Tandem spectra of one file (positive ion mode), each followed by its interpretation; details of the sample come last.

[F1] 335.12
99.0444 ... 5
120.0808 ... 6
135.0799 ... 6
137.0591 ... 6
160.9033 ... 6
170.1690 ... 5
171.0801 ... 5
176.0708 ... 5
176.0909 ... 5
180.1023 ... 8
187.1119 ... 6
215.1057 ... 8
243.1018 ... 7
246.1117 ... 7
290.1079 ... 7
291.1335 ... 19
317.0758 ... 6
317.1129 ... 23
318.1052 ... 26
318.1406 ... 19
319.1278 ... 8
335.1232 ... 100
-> Small ions: 120.0808 C8H10N+, 99.0444 C5H7O2+. RT 1.4 min.

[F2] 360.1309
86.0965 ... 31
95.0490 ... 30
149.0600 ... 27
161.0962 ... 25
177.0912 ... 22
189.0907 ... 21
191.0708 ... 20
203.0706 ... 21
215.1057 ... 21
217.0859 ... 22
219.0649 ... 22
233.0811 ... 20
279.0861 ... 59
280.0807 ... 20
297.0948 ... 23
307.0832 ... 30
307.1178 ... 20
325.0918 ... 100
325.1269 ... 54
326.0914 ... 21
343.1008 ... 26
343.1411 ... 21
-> Small ions: 95.0490 C6H7O+, 86.0965 C5H12N+. RT 1.5 min.

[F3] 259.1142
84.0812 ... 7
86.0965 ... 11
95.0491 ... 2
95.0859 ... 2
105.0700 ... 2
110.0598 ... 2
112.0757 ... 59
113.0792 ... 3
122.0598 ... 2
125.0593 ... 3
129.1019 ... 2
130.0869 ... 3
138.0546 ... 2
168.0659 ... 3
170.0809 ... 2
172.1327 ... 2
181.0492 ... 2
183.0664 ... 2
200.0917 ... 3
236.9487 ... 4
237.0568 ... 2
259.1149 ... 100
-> No confident match or formula. RT 1.5 min.

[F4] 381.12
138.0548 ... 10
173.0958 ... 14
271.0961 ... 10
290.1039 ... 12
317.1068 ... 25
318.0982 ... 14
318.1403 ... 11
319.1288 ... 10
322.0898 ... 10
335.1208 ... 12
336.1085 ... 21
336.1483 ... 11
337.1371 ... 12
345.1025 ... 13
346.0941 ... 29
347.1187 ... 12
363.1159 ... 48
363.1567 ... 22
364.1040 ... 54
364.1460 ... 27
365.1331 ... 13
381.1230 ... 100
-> Small ions: 138.0548 C7H8NO2+. RT 1.5 min.

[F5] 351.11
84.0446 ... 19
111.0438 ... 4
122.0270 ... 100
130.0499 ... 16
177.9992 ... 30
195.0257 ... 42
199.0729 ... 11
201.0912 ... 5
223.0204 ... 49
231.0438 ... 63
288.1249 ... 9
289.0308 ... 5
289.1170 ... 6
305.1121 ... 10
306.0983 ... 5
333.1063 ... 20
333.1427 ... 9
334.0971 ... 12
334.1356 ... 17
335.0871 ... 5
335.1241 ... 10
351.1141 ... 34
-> Small ions: 130.0499 C5H8NO3+, 84.0446 C4H6NO+. RT 1.5 min.

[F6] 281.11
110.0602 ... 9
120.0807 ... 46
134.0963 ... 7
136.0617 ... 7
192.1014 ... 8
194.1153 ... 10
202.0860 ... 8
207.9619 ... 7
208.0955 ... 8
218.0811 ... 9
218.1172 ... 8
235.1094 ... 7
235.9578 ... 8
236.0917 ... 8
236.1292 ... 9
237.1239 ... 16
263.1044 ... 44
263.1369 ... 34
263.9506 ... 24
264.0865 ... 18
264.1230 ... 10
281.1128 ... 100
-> Small ions: 136.0617 C5H6N5+, 120.0807 C8H10N+, 110.0602 C6H8NO+. RT 1.5 min.

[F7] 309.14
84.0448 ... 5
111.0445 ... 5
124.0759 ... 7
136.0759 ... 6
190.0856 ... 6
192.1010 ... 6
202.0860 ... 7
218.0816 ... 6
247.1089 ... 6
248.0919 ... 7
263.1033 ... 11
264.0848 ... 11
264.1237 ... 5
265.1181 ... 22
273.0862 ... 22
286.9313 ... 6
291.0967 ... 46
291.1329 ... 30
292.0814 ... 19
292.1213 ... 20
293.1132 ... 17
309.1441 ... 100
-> Small ions: 136.0759 C8H10NO+, 124.0759 C7H10NO+, 84.0448 C4H6NO+. RT 1.5 min.

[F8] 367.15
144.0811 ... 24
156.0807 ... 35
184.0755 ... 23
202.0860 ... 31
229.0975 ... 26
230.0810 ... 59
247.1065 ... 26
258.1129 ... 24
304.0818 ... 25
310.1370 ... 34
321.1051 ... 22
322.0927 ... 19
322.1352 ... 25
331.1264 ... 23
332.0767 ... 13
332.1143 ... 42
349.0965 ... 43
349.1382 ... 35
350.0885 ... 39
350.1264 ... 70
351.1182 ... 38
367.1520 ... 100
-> Small ions: 156.0807 C11H10N+, 144.0811 C10H10N+. RT 1.6 min.

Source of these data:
Source given for the study: environmental samples
MS platform: Q Exactive
Preparation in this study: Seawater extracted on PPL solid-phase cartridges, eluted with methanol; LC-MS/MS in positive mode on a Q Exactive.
Extract: PPL solid-phase extraction
Method: positive mode
Material: seawater dissolved organic matter
Title: Marine DOM Hawaii K-Bay Survey
Accession: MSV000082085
